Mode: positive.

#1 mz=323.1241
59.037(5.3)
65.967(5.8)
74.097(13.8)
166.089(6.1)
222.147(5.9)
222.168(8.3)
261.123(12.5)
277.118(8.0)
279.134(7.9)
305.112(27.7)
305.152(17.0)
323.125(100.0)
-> The ion is C15H19N2O6+. A better scan would help confirm this. Eluted at 1.0 min.

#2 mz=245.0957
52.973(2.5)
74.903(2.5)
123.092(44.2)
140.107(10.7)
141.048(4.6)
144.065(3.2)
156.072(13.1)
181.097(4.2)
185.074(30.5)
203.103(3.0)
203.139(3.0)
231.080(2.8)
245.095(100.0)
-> Best ion formula, uncertain: C10H17N2O3S+. Eluted at 1.0 min.
Annotated peaks: 123.092 C7H11N2+ (loss of C3H6O3S); 140.107 C8H14NO+ (loss of C2H3NO2S); 141.048 C6H9N2S+ (loss of C4H8O3); 144.065 C6H10NO3+ (loss of C4H7NS); 181.097 C9H13N2O2+ (loss of CH4OS); 185.074 C8H13N2OS+ (loss of C2H4O2); 231.080 C9H15N2O3S+ (loss of CH2); 245.095 precursor

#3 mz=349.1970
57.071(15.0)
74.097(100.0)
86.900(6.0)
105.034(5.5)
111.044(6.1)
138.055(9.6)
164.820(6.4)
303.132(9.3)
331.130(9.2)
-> Best ion formula, uncertain: C15H29N2O7+. This ion alone may not settle the call. Eluted at 1.1 min.
Annotated peaks: 57.071 C4H9+; 74.097 C4H12N+; 105.034 C7H5O+; 111.044 C6H7O2+; 138.055 C7H8NO2+

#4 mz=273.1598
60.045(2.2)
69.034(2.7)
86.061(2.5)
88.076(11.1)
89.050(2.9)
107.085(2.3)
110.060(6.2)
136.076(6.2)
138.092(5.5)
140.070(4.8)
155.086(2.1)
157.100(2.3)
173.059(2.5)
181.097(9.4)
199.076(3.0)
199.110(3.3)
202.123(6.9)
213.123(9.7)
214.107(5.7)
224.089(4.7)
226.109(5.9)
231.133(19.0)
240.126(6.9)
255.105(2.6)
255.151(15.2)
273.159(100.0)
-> Best ion formula, uncertain: C16H21N2O2+. This ion alone may not settle the call. Eluted at 1.4 min.
Annotated peaks: 60.045 C2H6NO+; 69.034 C4H5O+; 86.061 C4H8NO+ (loss of C12H13NO); 88.076 C4H10NO+ (loss of C12H11NO); 107.085 C8H11+ (loss of C8H10N2O2); 110.060 C6H8NO+ (loss of C10H13NO); 136.076 C8H10NO+ (loss of C8H11NO); 138.092 C8H12NO+ (loss of C8H9NO); 140.070 C7H10NO2+ (loss of C9H11N); 155.086 C12H11+ (loss of C4H10N2O2); 181.097 C9H13N2O2+ (loss of C7H8); 199.076 C13H11O2+ (loss of C3H10N2); 202.123 C13H16NO+ (loss of C3H5NO); 240.126 C15H16N2O+•; 255.151 C16H19N2O+ (loss of H2O); 273.159 precursor

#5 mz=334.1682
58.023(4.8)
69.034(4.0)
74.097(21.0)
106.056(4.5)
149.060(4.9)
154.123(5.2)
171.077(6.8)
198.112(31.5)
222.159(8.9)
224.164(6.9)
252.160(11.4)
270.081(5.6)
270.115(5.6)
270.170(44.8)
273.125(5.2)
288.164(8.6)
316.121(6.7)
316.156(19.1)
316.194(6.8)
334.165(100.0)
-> Losses from the precursor: CH2O2 to 288.164. Small ions: 154.123 C9H16NO+, 74.097 C4H12N+. Eluted at 1.4 min.

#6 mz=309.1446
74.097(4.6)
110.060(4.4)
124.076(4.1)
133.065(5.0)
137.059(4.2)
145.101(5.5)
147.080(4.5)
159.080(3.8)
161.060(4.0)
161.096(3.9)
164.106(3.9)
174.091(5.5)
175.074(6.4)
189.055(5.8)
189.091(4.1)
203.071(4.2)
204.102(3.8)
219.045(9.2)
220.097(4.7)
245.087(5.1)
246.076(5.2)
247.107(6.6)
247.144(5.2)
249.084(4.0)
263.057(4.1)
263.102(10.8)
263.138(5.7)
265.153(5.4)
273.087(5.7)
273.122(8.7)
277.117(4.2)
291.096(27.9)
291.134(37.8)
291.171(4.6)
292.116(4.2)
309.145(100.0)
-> C15H21N2O5+; most likely C15H20N2O5 as [M+H]+. No structure assigned. Eluted at 1.4 min.

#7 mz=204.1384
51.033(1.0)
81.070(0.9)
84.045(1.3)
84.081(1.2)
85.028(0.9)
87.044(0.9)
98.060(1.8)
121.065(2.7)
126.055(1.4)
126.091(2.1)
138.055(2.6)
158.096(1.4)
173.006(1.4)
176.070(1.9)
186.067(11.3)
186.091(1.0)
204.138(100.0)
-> Best ion formula, uncertain: C13H18NO+. A better scan would help confirm this. Eluted at 1.5 min.

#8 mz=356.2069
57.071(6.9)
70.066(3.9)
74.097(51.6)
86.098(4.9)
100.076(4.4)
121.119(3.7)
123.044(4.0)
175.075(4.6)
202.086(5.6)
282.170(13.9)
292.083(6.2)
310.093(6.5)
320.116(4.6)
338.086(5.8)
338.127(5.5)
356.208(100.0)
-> Reads as calcium adduct ion (CaC12H34N3O6+). Eluted at 1.5 min.

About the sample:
Source given for the study: environmental samples
MS platform: Q Exactive HF
Preparation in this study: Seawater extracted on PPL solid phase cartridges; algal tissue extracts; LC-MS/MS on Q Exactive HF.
Material: seawater dissolved organic matter
Extract: PPL solid phase extraction
Water position: Benthos
Setting: kelp forest site 2
Data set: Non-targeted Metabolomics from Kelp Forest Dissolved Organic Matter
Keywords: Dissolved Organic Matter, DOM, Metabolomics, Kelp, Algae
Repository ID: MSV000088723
